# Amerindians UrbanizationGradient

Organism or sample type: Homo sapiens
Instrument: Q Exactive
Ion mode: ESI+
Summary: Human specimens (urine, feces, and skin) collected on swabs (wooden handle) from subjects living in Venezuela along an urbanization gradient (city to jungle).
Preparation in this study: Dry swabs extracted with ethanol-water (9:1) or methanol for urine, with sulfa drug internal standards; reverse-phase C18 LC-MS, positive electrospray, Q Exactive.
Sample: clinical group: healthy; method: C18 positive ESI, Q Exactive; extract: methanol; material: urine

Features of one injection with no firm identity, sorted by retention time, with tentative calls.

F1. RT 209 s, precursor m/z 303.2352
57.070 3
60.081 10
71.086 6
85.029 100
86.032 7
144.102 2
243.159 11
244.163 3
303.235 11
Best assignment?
Small ions: 85.029 C4H5O2+, 71.086 C5H11+, 60.081 C3H10N+. Often a marker: 85.029 (the acylcarnitine marker); isomers are possible. Formula: undetermined. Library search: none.

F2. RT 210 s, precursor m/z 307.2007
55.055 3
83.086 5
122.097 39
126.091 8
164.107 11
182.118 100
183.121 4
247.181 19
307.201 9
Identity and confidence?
Best ion formula, uncertain: C17H27N2O3+.
Assigned peaks: m/z 83.086 C6H11+; m/z 122.097 C8H12N+; m/z 126.091 C7H12NO+; m/z 164.107 C10H14NO+; m/z 182.118 C10H16NO2+; m/z 247.181 C15H23N2O+ loss of C2H4O2; m/z 307.201 C17H27N2O3+ precursor

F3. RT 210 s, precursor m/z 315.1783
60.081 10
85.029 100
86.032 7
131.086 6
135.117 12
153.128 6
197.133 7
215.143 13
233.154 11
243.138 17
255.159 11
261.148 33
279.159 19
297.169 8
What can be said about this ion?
Small ions: 135.117 C10H15+, 131.086 C10H11+, 85.029 C4H5O2+, 60.081 C3H10N+. Often a marker: 85.029 (the acylcarnitine marker); isomers are possible. Formula: undetermined. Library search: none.

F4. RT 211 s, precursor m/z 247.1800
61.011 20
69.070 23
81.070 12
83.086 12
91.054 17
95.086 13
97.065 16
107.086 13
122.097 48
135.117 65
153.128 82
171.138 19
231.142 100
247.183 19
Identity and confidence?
Composition C15H23N2O+; not identified further. A better scan would help confirm this.
Assigned peaks: m/z 69.070 C5H9+; m/z 81.070 C6H9+; m/z 83.086 C6H11+; m/z 91.054 C7H7+; m/z 95.086 C7H11+; m/z 97.065 C6H9O+; m/z 107.086 C8H11+; m/z 122.097 C8H12N+; m/z 135.117 C10H15+; m/z 153.128 C10H17O+ loss of C5H6N2; m/z 247.183 C15H23N2O+ precursor

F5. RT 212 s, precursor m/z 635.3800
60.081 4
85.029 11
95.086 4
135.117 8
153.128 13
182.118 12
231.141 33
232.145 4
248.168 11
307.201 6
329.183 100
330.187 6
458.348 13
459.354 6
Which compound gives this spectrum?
Small ions: 135.117 C10H15+, 85.029 C4H5O2+. Formula: undetermined. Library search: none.

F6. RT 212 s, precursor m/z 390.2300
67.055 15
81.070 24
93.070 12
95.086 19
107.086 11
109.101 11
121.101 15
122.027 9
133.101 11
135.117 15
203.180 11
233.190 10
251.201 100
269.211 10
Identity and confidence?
Best ion formula, uncertain: C22H32NO5+.
Assigned peaks: m/z 67.055 C5H7+; m/z 81.070 C6H9+; m/z 93.070 C7H9+; m/z 95.086 C7H11+; m/z 107.086 C8H11+; m/z 109.101 C8H13+; m/z 121.101 C9H13+; m/z 133.101 C10H13+; m/z 135.117 C10H15+; m/z 203.180 C15H23+; m/z 233.190 C16H25O+; m/z 251.201 C16H27O2+; m/z 269.211 C16H29O3+

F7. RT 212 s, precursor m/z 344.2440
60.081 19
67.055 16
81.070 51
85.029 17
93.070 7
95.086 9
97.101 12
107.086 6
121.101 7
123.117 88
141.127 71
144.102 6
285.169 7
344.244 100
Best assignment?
C18H34NO5+; most likely C18H33NO5 as [M+H]+. No structure assigned.
Assigned peaks: m/z 60.081 C3H10N+; m/z 67.055 C5H7+; m/z 81.070 C6H9+; m/z 85.029 C4H5O2+; m/z 93.070 C7H9+; m/z 95.086 C7H11+; m/z 97.101 C7H13+; m/z 107.086 C8H11+; m/z 121.101 C9H13+; m/z 123.117 C9H15+; m/z 141.127 C9H17O+; m/z 144.102 C7H14NO2+; m/z 285.169 C15H25O5+ loss of C3H9N; m/z 344.244 C18H34NO5+ precursor

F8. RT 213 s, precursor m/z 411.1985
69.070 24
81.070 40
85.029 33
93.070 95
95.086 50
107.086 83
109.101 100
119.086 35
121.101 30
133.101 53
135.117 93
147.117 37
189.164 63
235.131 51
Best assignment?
Best ion formula, uncertain: C21H31O8+.
Assigned peaks: m/z 69.070 C5H9+; m/z 81.070 C6H9+; m/z 85.029 C4H5O2+; m/z 93.070 C7H9+; m/z 95.086 C7H11+; m/z 107.086 C8H11+; m/z 109.101 C8H13+; m/z 119.086 C9H11+; m/z 121.101 C9H13+; m/z 133.101 C10H13+; m/z 135.117 C10H15+; m/z 147.117 C11H15+; m/z 189.164 C14H21+
